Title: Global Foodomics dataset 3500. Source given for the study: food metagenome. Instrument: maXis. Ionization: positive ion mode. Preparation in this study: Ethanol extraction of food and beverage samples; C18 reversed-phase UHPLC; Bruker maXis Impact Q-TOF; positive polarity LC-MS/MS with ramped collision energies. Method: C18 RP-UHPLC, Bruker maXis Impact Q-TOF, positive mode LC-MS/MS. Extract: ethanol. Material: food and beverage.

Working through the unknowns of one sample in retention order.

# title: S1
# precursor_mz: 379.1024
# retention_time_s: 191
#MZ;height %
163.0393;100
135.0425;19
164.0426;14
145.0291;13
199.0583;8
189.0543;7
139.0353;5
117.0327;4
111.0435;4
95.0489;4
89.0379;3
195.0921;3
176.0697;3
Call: The ion is C18H19O9+. This scan alone may not settle the call. Confidence 0.97.
Chance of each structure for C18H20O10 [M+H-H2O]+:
- CC(=O)OC1CC(O)(C(=O)O)CC(OC(=O)C=Cc2ccc(O)c(O)c2)C1O (0.21)
- CC(=O)OC1C(O)CC(O)(C(=O)O)CC1OC(=O)C=Cc1ccc(O)c(O)c1 (0.18)
- none of these (0.61)
Peaks:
- 117.0327 = C8H5O+
- 145.0291 = C9H5O2+
- 163.0393 = C9H7O3+
- 189.0543 = C11H9O3+

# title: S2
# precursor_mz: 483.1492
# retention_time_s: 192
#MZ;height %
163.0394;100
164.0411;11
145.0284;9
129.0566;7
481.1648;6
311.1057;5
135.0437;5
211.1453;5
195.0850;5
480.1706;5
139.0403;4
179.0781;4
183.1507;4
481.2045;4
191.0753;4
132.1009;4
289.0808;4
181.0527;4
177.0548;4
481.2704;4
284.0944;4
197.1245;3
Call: Tentative composition C22H27O12+. This scan alone may not settle the call. Confidence 0.71.
Peaks:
- 135.0437 = C8H7O2+
- 145.0284 = C9H5O2+
- 163.0394 = C9H7O3+

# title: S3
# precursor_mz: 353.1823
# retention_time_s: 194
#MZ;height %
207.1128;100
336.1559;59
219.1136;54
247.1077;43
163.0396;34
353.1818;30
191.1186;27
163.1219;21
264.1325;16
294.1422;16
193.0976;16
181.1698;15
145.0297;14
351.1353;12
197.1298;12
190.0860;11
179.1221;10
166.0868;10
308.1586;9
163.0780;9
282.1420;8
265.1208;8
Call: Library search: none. Ranked ion formulas (unconfirmed): C16H25N4O5+ (score 0.74, explains 50%). If right, neutral C16H24N4O5, [M+H]+. If C16H25N4O5+: peaks explained: 336.1559 C16H22N3O5+, 247.1077 C13H15N2O3+, 219.1136 C12H15N2O2+, 207.1128 C11H15N2O2+, 193.0976 C10H13N2O2+, 191.1186 C11H15N2O+, 190.0860 C11H12NO2+, 181.1698 C11H21N2+, 166.0868 C9H12NO2+, 163.0396 C9H7O3+. Losses from the precursor: NH3 to 336.1559.

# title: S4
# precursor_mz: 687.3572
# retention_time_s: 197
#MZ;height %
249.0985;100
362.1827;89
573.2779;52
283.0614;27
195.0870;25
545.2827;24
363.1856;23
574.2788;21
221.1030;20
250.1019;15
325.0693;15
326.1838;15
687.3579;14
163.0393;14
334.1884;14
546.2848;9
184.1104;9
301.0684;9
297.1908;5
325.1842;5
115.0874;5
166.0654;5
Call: C31H47N10O8+; most likely C31H46N10O8 as [M+H]+. No structure assigned. Confidence 0.77.
Peaks:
- 115.0874 = C5H11N2O+
- 163.0393 = C9H7O3+
- 166.0654 = C12H8N+
- 221.1030 = C10H13N4O2+
- 249.0985 = C11H13N4O3+
- 297.1908 = C13H29O7+
- 325.1842 = C11H21N10O2+
- 326.1838 = C15H20N9+
- 545.2827 = C25H37N8O6+
- 573.2779 = C26H37N8O7+
- 687.3579 = C31H47N10O8+ precursor

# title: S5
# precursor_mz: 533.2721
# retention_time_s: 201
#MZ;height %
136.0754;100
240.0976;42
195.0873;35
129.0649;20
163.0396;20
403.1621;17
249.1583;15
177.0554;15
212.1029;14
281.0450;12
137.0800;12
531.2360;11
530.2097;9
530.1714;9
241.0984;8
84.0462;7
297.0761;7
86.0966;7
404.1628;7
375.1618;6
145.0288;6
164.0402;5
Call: Tentative composition C25H37N6O7+. Confidence 0.66.
Peaks:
- 86.0966 = C5H12N+
- 136.0754 = C8H10NO+
- 145.0288 = C9H5O2+
- 163.0396 = C9H7O3+
- 177.0554 = C10H9O3+
- 212.1029 = C9H14N3O3+
- 240.0976 = C10H14N3O4+
- 249.1583 = C12H19N5O+•
- 297.0761 = C17H13O5+
- 375.1618 = C13H23N6O7+
- 403.1621 = C19H23N4O6+

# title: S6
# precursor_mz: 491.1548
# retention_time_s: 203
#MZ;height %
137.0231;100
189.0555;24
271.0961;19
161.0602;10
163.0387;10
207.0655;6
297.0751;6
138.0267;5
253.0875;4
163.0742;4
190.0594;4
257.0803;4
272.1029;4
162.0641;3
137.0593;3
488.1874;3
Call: Tentative composition C24H27O11+. Confidence 0.75.
Peaks:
- 137.0231 = C7H5O3+
- 161.0602 = C10H9O2+
- 163.0387 = C9H7O3+
- 189.0555 = C11H9O3+
- 207.0655 = C11H11O4+
- 271.0961 = C16H15O4+
- 297.0751 = C17H13O5+

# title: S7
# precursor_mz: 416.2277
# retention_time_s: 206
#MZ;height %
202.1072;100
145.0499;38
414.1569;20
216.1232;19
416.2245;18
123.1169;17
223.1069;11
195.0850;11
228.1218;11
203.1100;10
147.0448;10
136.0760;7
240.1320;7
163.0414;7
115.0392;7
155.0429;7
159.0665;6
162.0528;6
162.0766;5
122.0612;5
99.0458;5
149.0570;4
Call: C20H34NO8+; most likely C20H33NO8 as [M+H]+. No structure assigned. This scan alone may not settle the call. Confidence 0.87.
Peaks:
- 115.0392 = C5H7O3+
- 123.1169 = C9H15+
- 136.0760 = C8H10NO+
- 145.0499 = C6H9O4+
- 147.0448 = C9H7O2+
- 162.0766 = C6H12NO4+
- 202.1072 = C9H16NO4+
- 216.1232 = C10H18NO4+
- 416.2245 = C20H34NO8+ precursor

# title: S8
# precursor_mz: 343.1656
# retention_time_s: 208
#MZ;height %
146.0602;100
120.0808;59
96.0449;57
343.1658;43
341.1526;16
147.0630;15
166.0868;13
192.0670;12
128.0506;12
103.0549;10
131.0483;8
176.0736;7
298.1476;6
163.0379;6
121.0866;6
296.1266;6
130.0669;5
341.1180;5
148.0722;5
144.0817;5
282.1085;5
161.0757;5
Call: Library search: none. No confident formula. By mass alone: 166.0868 C9H12NO2+, 120.0808 C8H10N+, 96.0449 C5H6NO+. Often a marker: 120.0808 (phenylalanine immonium); isomers are possible.

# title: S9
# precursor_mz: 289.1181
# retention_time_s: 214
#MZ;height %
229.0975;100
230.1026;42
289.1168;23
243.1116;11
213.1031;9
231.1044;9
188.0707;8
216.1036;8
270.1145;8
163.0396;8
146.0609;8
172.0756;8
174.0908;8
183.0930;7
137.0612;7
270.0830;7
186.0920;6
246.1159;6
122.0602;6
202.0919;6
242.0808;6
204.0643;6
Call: C15H17N2O4+; most likely C15H16N2O4 as [M+H]+. No structure assigned. Confidence 0.76.
Peaks:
- 122.0602 = C7H8NO+
- 146.0609 = C9H8NO+
- 163.0396 = C9H7O3+
- 172.0756 = C11H10NO+
- 174.0908 = C11H12NO+
- 186.0920 = C12H12NO+
- 188.0707 = C11H10NO2+
- 213.1031 = C13H13N2O+ (loss of C2H4O3)
- 229.0975 = C13H13N2O2+ (loss of C2H4O2)
- 242.0808 = C14H12NO3+ (loss of CH5NO)

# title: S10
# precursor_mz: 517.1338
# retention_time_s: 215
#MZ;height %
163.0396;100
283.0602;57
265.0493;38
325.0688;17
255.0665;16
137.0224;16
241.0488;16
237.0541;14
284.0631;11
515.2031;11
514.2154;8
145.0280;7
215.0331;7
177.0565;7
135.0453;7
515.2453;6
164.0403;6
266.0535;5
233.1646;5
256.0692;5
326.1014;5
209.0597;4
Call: [M+H]+ of C25H24O12; a weak lead is Isochlorogenic acid A, O=C(C=Cc1ccc(O)c(O)c1)OC1CC(O)(C(=O)O)CC(OC(=O)C=Cc2ccc(O)c(O)c2)C1O or something close to it. Confidence 0.66.
Chance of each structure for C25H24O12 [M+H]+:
- O=C(C=Cc1ccc2c(c1)OC(=O)CC(c1ccc(O)c(O)c1)O2)OC1CC(O)(C(=O)O)CC(O)C1O (in silico) (0.08)
- Cynarin, O=C(C=Cc1ccc(O)c(O)c1)OC1CC(OC(=O)C=Cc2ccc(O)c(O)c2)(C(=O)O)CC(O)C1O (0.07)
- 3,4-di-O-caffeoylquinic acid, O=C(C=Cc1ccc(O)c(O)c1)OC1CC(O)(C(=O)O)CC(O)C1OC(=O)C=Cc1ccc(O)c(O)c1 (0.06)
- Isochlorogenic acid A, O=C(C=Cc1ccc(O)c(O)c1)OC1CC(O)(C(=O)O)CC(OC(=O)C=Cc2ccc(O)c(O)c2)C1O (0.05)
- none of these (0.74)
Peaks:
- 137.0224 = C7H5O3+
- 145.0280 = C9H5O2+
- 163.0396 = C9H7O3+
- 209.0597 = C14H9O2+
- 215.0331 = C12H7O4+
- 237.0541 = C15H9O3+
- 241.0488 = C14H9O4+
- 265.0493 = C16H9O4+
- 283.0602 = C16H11O5+

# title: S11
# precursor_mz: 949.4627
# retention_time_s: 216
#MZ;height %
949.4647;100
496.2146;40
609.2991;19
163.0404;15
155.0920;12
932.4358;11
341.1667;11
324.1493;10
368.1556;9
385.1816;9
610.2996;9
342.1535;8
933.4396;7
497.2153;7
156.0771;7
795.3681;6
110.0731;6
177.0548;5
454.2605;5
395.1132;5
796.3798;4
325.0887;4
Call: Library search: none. No confident formula. Losses from the precursor: NH3 to 932.4358. By mass alone: 156.0771 C6H10N3O2+.

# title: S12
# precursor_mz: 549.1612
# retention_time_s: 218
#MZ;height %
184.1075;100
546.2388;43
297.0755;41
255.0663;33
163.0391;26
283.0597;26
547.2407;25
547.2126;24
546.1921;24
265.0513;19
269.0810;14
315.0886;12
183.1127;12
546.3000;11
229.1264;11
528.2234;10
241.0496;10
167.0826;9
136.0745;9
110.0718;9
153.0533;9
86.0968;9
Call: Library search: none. No confident formula. By mass alone: 110.0718 C5H8N3+, 86.0968 C5H12N+.

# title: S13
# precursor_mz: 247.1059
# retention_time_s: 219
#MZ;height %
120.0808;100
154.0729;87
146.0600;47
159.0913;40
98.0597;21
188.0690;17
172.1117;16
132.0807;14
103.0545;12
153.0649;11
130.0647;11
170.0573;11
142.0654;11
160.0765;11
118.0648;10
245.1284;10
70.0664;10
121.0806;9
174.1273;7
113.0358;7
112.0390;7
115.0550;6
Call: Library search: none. No confident formula. By mass alone: 172.1117 C12H14N+, 159.0913 C10H11N2+, 132.0807 C9H10N+, 130.0647 C9H8N+, 120.0808 C8H10N+, 118.0648 C8H8N+, 112.0390 C5H6NO2+, 103.0545 C8H7+, 98.0597 C5H8NO+. Often a marker: 159.0913 (tryptophan immonium), 120.0808 (phenylalanine immonium); isomers are possible.

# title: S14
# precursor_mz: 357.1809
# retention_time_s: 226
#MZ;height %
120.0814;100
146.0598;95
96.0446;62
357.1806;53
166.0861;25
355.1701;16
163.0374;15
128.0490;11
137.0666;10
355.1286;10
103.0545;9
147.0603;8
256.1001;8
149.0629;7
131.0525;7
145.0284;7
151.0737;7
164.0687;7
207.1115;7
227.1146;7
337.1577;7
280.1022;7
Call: C20H25N2O4+; most likely C20H24N2O4 as [M+H]+. No structure assigned. Class: Carboxylic acids and derivatives. Confidence 0.90.
Peaks:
- 96.0446 = C5H6NO+
- 103.0545 = C8H7+
- 120.0814 = C8H10N+
- 128.0490 = C9H6N+
- 145.0284 = C9H5O2+
- 146.0598 = C9H8NO+
- 166.0861 = C9H12NO2+
- 357.1806 = C20H25N2O4+ precursor

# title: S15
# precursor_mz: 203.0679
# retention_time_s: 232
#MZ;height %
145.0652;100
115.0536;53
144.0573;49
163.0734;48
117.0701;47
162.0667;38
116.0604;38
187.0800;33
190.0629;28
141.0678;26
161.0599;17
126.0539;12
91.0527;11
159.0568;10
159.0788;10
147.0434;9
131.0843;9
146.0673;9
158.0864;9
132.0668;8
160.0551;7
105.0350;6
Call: C10H12NaO3+; most likely C10H12O3 as [M+Na]+. No structure assigned. This ion alone may not settle the call. Confidence 0.90.
Peaks:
- 115.0536 = C9H7+ (loss of CH5NaO3)
- 117.0701 = C9H9+ (loss of CH3NaO3)
- 144.0573 = C10H8O+•
- 145.0652 = C10H9O+ (loss of H3NaO2)
- 147.0434 = C9H7O2+ (loss of CH5NaO)
- 159.0788 = C9H12NaO+ (loss of CO2)
- 161.0599 = C10H9O2+ (loss of H3NaO)
- 162.0667 = C10H10O2+•

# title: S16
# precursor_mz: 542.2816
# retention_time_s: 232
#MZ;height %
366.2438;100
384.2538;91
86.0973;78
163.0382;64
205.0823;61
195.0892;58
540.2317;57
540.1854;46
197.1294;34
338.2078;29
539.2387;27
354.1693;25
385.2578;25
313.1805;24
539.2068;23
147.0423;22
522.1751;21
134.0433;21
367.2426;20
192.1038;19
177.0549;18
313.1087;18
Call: C24H40N5O9+; most likely C24H39N5O9 as [M+H]+. No structure assigned. This scan alone may not settle the call. Confidence 0.88.
Peaks:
- 86.0973 = C5H12N+
- 147.0423 = C7H5N3O+•
- 163.0382 = C9H7O3+
- 177.0549 = C10H9O3+
- 195.0892 = C10H13NO3+•
- 197.1294 = C10H17N2O2+
- 205.0823 = C7H13N2O5+
- 313.1805 = C20H25O3+
- 338.2078 = C17H28N3O4+
- 354.1693 = C21H24NO4+

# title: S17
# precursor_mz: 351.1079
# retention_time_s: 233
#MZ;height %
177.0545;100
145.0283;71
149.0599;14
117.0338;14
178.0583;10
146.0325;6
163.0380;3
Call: The ion is C17H19O8+. Class: Cinnamic acids and derivatives. Confidence 1.00.
Chance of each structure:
- 3-O-Feruloylquinic acid, COc1cc(C=CC(=O)OC2CC(O)(C(=O)O)CC(O)C2O)ccc1O as [M+H-H2O]+ (0.30)
- 3-Feruloyl-1,5-quinolactone, COc1cc(C=CC(=O)OC2CC3(O)CC(OC3=O)C2O)ccc1O as [M+H]+ (0.10)
- 4-Feruloyl-1,5-quinolactone, COc1cc(C=CC(=O)OC2C(O)CC3(O)CC2OC3=O)ccc1O as [M+H]+ (0.08)
- 4-Feruloylquinic acid, COc1cc(C=CC(=O)OC2C(O)CC(O)(C(=O)O)CC2O)ccc1O as [M+H-H2O]+ (0.07)
- COc1cc(C=CC(=O)OC2CC(C(=O)O)=CC(O)C2O)ccc1O as [M+H]+ (0.04)
- none of these (0.41)
Peaks:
- 117.0338 = C8H5O+
- 145.0283 = C9H5O2+
- 149.0599 = C9H9O2+
- 177.0545 = C10H9O3+

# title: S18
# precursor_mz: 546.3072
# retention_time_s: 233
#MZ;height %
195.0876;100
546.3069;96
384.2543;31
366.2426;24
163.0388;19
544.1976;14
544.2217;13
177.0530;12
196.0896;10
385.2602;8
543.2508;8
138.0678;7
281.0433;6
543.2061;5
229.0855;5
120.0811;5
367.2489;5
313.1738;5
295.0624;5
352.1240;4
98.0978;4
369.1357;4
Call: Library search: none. No confident formula. Losses from the precursor: C6H10O5 to 384.2543, C6H12O6 to 366.2426.

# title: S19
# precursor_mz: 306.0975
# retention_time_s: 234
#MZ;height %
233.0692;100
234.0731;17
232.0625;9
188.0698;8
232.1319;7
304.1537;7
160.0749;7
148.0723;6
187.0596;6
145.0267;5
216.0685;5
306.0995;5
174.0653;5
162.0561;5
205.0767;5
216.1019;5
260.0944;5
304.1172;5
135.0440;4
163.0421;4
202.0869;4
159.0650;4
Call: Tentative composition C15H16NO6+. Confidence 0.80.
Chance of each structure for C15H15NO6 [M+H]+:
- CCC(=O)Oc1ccc(CC(=NO)c2ccc(O)cc2O)o1 (0.14)
- CCC(=O)Oc1ccc(C=C(NO)c2ccc(O)cc2O)o1 (0.09)
- none of these (0.77)
Peaks:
- 135.0440 = C8H7O2+
- 159.0650 = C7H11O4+
- 160.0749 = C10H10NO+
- 187.0596 = C8H11O5+
- 188.0698 = C11H10NO2+
- 202.0869 = C12H12NO2+
- 216.1019 = C13H14NO2+ (loss of C2H2O4)
- 233.0692 = C12H11NO4+•
- 306.0995 = C15H16NO6+ precursor

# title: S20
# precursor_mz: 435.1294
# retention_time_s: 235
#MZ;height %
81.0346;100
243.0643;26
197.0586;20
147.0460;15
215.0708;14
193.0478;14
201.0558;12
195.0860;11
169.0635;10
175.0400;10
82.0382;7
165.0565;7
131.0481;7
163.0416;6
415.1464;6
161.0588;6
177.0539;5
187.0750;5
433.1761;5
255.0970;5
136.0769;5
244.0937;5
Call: Tentative composition C21H23O10+. This scan alone may not settle the call.

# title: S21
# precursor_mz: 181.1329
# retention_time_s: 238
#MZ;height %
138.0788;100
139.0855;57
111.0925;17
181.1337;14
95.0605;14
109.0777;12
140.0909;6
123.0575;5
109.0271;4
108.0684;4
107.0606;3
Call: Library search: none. No confident formula. Losses from the precursor: C3H6 to 139.0855. By mass alone: 95.0605 C5H7N2+.

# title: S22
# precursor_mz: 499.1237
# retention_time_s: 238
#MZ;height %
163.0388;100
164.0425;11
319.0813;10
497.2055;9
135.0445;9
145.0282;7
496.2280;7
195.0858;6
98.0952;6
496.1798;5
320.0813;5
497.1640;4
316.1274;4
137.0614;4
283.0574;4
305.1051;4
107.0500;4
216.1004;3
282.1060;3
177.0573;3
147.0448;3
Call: C25H23O11+; most likely C25H22O11 as [M+H]+. No structure assigned. Class: Cinnamic acids and derivatives. Confidence 0.85.
Chance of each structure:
- Isochlorogenic acid A, O=C(C=Cc1ccc(O)c(O)c1)OC1CC(O)(C(=O)O)CC(OC(=O)C=Cc2ccc(O)c(O)c2)C1O as [M+H-H2O]+ (0.17)
- 3,4-Dicaffeoyl-1,5-quinolactone, O=C(C=Cc1ccc(O)c(O)c1)OC1CC2(O)CC(OC2=O)C1OC(=O)C=Cc1ccc(O)c(O)c1 as [M+H]+ (0.10)
- Cynarin, O=C(C=Cc1ccc(O)c(O)c1)OC1CC(OC(=O)C=Cc2ccc(O)c(O)c2)(C(=O)O)CC(O)C1O as [M+H-H2O]+ (0.08)
- O=C(C=Cc1ccc(O)c(O)c1)OC1CCC(OC(=O)C=Cc2ccc(O)c(O)c2)(C(=O)O)C(O)C1O as [M+H-H2O]+ (0.07)
- 3,4-di-O-caffeoylquinic acid, O=C(C=Cc1ccc(O)c(O)c1)OC1CC(O)(C(=O)O)CC(O)C1OC(=O)C=Cc1ccc(O)c(O)c1 as [M+H-H2O]+ (0.05)
- none of these (0.53)
Peaks:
- 135.0445 = C8H7O2+
- 145.0282 = C9H5O2+
- 163.0388 = C9H7O3+
- 319.0813 = C16H15O7+
